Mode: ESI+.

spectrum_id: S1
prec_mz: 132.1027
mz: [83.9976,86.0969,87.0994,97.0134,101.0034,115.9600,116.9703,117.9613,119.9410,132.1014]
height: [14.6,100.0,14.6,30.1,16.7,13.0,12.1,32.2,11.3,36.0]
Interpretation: Composition C6H14NO2+; not identified further. This scan alone may not settle the call. Some main peaks are unassigned, so the spectrum may be mixed. Elutes at 8.0 min.

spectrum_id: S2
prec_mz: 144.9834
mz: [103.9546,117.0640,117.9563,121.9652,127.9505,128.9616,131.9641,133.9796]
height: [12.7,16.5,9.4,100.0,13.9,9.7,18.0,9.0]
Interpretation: Tentative composition C5H2N2NaS+. Some main peaks are unassigned, so the spectrum may be mixed. Elutes at 8.0 min.

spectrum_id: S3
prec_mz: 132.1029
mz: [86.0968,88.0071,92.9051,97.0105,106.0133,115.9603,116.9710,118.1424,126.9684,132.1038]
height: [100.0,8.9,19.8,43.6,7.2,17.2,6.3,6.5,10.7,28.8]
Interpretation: [M+H]+ of C6H13NO2; a weak lead is Leucine, CC(C)CC(N)C(=O)O or something close to it. Elutes at 8.0 min.
Chance of each structure for C6H13NO2 [M+H]+: Leucine, CC(C)CC(N)C(=O)O: 0.50; Isoleucine, CCC(C)C(N)C(=O)O: 0.07; not listed: 0.43
Annotated peaks: m/z 132.1038 precursor; m/z 86.0968 C5H12N+ (loss of CH2O2)

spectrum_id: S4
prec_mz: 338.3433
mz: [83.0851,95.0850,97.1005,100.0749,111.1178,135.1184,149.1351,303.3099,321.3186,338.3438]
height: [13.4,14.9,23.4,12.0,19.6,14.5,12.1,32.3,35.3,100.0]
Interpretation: Composition C22H44NO+; not identified further. This scan alone may not settle the call. Elutes at 8.1 min.

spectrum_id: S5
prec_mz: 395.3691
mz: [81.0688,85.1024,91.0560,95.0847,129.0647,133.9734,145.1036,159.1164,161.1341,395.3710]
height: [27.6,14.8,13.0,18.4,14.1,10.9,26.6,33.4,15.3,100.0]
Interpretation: Composition C29H47+; not identified further. This scan alone may not settle the call. Elutes at 8.1 min.

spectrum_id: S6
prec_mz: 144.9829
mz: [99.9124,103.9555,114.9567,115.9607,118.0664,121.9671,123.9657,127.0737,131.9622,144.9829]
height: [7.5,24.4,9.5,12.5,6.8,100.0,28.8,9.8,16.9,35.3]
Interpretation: Reads as inorganic or metal-containing ion. Elutes at 8.1 min.

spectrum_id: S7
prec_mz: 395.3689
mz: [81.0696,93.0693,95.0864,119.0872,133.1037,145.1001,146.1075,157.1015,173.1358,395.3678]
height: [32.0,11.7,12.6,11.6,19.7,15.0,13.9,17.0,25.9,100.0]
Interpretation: Tentative composition C29H47+. This scan alone may not settle the call. Elutes at 8.1 min.

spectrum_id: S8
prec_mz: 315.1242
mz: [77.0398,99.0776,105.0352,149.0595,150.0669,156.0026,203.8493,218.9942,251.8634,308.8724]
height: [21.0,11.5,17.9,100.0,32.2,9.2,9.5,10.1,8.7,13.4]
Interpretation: [M+H]+ of C18H18O5; a weak lead is Diethylene glycol dibenzoate, O=C(OCCOCCOC(=O)c1ccccc1)c1ccccc1 or something close to it. Elutes at 8.2 min.
Chance of each structure for C18H18O5 [M+H]+: Diethylene glycol dibenzoate, O=C(OCCOCCOC(=O)c1ccccc1)c1ccccc1: 0.36; not listed: 0.64
Annotated peaks: m/z 149.0595 C9H9O2+; m/z 77.0398 C6H5+

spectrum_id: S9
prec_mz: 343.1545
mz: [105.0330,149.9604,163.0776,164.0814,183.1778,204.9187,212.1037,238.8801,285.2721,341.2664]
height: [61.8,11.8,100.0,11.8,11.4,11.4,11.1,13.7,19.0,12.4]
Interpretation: Composition C20H23O5+; not identified further. Some main peaks are unassigned, so the spectrum may be mixed. Elutes at 8.3 min.

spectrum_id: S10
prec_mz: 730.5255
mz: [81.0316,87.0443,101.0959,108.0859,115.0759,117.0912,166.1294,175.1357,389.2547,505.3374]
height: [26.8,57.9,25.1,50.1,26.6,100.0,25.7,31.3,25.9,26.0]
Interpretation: Small ions: 87.0443 C4H7O2+. Elutes at 8.3 min.

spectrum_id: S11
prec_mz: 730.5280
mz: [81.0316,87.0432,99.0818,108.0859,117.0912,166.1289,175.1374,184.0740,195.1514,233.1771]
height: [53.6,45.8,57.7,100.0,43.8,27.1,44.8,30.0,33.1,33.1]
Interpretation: Small ions: 99.0818 C6H11O+. Elutes at 8.3 min.

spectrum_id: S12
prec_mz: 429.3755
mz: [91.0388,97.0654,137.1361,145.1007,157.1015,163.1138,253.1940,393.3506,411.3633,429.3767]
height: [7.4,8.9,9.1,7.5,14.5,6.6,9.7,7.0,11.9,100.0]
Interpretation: Tentative composition C29H49O2+. This scan alone may not settle the call. Elutes at 8.3 min.

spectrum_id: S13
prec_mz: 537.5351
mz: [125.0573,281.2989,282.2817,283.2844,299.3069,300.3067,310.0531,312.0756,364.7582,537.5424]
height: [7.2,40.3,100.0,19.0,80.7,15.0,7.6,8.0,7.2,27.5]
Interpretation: Ion C34H69N2O2+, likely [M+H]+ of C34H68N2O2; structure open. Elutes at 8.4 min.
Chance of each structure for C34H68N2O2 [M+H]+: N-[2-(hexadecanoylamino)ethyl]hexadecanamide, CCCCCCCCCCCCCCCC(=O)NCCNC(=O)CCCCCCCCCCCCCCC: 0.31; 2-hexyl-N-[2-(2-hexyldecanoylamino)ethyl]decanamide, CCCCCCCCC(CCCCCC)C(=O)NCCNC(=O)C(CCCCCC)CCCCCCCC: 0.07; not listed: 0.62
Annotated peaks: m/z 537.5424 precursor; m/z 299.3069 C18H39N2O+; m/z 282.2817 C18H36NO+

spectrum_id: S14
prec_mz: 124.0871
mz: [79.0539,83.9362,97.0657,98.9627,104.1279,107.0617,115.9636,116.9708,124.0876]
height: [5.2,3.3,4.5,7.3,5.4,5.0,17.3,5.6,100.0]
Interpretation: Composition C6H10N3+; not identified further. This scan alone may not settle the call. Elutes at 8.4 min.

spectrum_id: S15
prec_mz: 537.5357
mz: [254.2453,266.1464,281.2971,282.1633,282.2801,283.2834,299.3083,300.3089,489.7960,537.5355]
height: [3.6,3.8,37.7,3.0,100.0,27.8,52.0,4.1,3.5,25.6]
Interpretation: [M+H]+ of C34H68N2O2; a weak lead is N-[2-(hexadecanoylamino)ethyl]hexadecanamide, CCCCCCCCCCCCCCCC(=O)NCCNC(=O)CCCCCCCCCCCCCCC or something close to it. Elutes at 8.4 min.
Chance of each structure for C34H68N2O2 [M+H]+: N-[2-(hexadecanoylamino)ethyl]hexadecanamide, CCCCCCCCCCCCCCCC(=O)NCCNC(=O)CCCCCCCCCCCCCCC: 0.65; not listed: 0.35
Annotated peaks: m/z 537.5355 precursor; m/z 299.3083 C18H39N2O+; m/z 282.2801 C18H36NO+; m/z 281.2971 C18H37N2+

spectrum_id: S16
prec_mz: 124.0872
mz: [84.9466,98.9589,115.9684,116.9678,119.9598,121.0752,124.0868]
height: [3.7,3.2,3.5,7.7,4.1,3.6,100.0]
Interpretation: Reads as inorganic or metal-containing ion. Elutes at 8.4 min.

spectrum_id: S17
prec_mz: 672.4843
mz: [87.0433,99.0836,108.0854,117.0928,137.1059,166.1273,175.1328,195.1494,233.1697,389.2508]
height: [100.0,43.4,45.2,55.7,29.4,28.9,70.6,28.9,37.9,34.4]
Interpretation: Unknown. Elutes at 8.4 min.

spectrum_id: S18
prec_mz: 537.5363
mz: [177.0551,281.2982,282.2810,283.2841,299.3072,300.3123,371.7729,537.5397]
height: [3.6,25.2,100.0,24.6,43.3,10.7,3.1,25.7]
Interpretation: [M+H]+ of C34H68N2O2; a weak lead is N-[2-(hexadecanoylamino)ethyl]hexadecanamide, CCCCCCCCCCCCCCCC(=O)NCCNC(=O)CCCCCCCCCCCCCCC or something close to it. This scan alone may not settle the call. Elutes at 8.4 min.
Chance of each structure for C34H68N2O2 [M+H]+: N-[2-(hexadecanoylamino)ethyl]hexadecanamide, CCCCCCCCCCCCCCCC(=O)NCCNC(=O)CCCCCCCCCCCCCCC: 0.63; not listed: 0.37
Annotated peaks: m/z 537.5397 precursor; m/z 299.3072 C18H39N2O+; m/z 282.2810 C18H36NO+

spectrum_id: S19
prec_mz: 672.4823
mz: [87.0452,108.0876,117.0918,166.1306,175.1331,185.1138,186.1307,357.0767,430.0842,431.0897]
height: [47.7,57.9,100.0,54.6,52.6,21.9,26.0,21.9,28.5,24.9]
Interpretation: Small ions: 117.0918 C6H13O2+, 87.0452 C4H7O2+. Elutes at 8.4 min.

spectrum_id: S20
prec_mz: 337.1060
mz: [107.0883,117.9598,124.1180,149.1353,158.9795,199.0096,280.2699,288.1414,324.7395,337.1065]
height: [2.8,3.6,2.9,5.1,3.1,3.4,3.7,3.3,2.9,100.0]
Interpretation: Not annotated. Elutes at 8.5 min.

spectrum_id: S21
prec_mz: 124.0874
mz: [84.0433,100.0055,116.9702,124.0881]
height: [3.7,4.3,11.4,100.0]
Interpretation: Tentative composition C6H10N3+. Elutes at 8.5 min.

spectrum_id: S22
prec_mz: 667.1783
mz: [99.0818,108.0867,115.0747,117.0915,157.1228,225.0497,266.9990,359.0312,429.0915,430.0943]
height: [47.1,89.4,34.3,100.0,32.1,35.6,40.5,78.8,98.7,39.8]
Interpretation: Reads as siloxane background ion. This scan alone may not settle the call. Elutes at 8.5 min.

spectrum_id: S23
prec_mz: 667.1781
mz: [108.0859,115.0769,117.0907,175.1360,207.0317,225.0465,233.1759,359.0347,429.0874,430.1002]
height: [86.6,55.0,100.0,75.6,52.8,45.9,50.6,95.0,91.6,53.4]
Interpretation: Reads as siloxane background ion. This scan alone may not settle the call. Elutes at 8.5 min.

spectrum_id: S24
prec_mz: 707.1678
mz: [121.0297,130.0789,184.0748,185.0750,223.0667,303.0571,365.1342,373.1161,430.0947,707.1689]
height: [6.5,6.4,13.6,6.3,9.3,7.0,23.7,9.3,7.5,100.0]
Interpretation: No confident match or formula. Elutes at 8.5 min.

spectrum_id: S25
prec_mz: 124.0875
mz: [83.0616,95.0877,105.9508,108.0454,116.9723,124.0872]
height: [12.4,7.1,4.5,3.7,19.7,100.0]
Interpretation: Tentative composition C6H10N3+. This scan alone may not settle the call. Elutes at 8.5 min.

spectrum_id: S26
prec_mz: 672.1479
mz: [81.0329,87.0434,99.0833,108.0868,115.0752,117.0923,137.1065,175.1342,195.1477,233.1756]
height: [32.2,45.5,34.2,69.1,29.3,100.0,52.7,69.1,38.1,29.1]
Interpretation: Small ions: 117.0923 C6H13O2+, 87.0434 C4H7O2+. Elutes at 8.5 min.

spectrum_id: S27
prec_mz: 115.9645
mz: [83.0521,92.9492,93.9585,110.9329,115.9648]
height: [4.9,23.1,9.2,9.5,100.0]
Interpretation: Reads as inorganic or metal-containing ion. This scan alone may not settle the call. Elutes at 8.5 min.

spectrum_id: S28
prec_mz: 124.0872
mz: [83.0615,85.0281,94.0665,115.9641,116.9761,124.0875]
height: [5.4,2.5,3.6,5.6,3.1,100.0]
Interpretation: Tentative composition C6H10N3+. Elutes at 8.6 min.

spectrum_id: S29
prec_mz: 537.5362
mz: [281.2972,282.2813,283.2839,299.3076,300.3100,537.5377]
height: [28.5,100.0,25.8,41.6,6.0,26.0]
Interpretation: [M+H]+ of C34H68N2O2; a weak lead is N-[2-(hexadecanoylamino)ethyl]hexadecanamide, CCCCCCCCCCCCCCCC(=O)NCCNC(=O)CCCCCCCCCCCCCCC or something close to it. Likely class: Fatty Acyls. Elutes at 8.6 min.
Chance of each structure for C34H68N2O2 [M+H]+: N-[2-(hexadecanoylamino)ethyl]hexadecanamide, CCCCCCCCCCCCCCCC(=O)NCCNC(=O)CCCCCCCCCCCCCCC: 0.68; not listed: 0.32
Annotated peaks: m/z 537.5377 precursor; m/z 299.3076 C18H39N2O+; m/z 282.2813 C18H36NO+; m/z 281.2972 C18H37N2+

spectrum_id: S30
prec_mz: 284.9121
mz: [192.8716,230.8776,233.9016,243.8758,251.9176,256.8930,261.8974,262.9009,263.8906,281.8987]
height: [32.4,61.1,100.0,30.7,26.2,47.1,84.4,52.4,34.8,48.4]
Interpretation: Reads as inorganic or metal-containing ion. This scan alone may not settle the call. Elutes at 8.6 min.

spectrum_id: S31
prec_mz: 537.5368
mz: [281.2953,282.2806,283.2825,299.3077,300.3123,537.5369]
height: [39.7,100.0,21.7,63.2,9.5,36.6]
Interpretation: [M+H]+ of C34H68N2O2; a weak lead is N-[2-(hexadecanoylamino)ethyl]hexadecanamide, CCCCCCCCCCCCCCCC(=O)NCCNC(=O)CCCCCCCCCCCCCCC or something close to it. Elutes at 8.6 min.
Chance of each structure for C34H68N2O2 [M+H]+: N-[2-(hexadecanoylamino)ethyl]hexadecanamide, CCCCCCCCCCCCCCCC(=O)NCCNC(=O)CCCCCCCCCCCCCCC: 0.68; not listed: 0.32
Annotated peaks: m/z 537.5369 precursor; m/z 299.3077 C18H39N2O+; m/z 282.2806 C18H36NO+; m/z 281.2953 C18H37N2+

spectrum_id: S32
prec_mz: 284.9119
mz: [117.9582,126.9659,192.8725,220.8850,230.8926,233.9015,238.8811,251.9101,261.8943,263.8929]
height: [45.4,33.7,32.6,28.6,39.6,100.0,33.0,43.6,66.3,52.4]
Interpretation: Reads as inorganic or metal-containing ion. This scan alone may not settle the call. Elutes at 8.6 min.

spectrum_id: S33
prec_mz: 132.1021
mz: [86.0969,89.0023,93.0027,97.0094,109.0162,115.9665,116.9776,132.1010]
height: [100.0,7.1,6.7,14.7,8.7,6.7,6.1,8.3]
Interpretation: [M+H]+ of C6H13NO2; a weak lead is Leucine, CC(C)CC(N)C(=O)O or something close to it. Likely class: Carboxylic acids and derivatives. Elutes at 8.6 min.
Chance of each structure for C6H13NO2 [M+H]+: Leucine, CC(C)CC(N)C(=O)O: 0.51; Isoleucine, CCC(C)C(N)C(=O)O: 0.07; not listed: 0.42
Annotated peaks: m/z 132.1010 precursor; m/z 86.0969 C5H12N+ (loss of CH2O2)

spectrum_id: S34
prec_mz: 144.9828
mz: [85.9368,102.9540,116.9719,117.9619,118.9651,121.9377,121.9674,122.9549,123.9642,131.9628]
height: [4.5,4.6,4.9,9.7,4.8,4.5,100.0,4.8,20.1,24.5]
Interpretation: Reads as inorganic or metal-containing ion. Elutes at 8.6 min.

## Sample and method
Species: Homo sapiens
MS platform: maXis
Preparation in this study: Stool extracted with ethanol/methanol, diluted 2x, injected in 50% MeOH. Bruker maXis Impact, C18 reversed-phase UHPLC, positive-mode LC-MS/MS.
Clinical group: vaginal birth
Treatment: antibiotic use within <1 week
Extract: 90% EtOH
Material: stool
Dataset: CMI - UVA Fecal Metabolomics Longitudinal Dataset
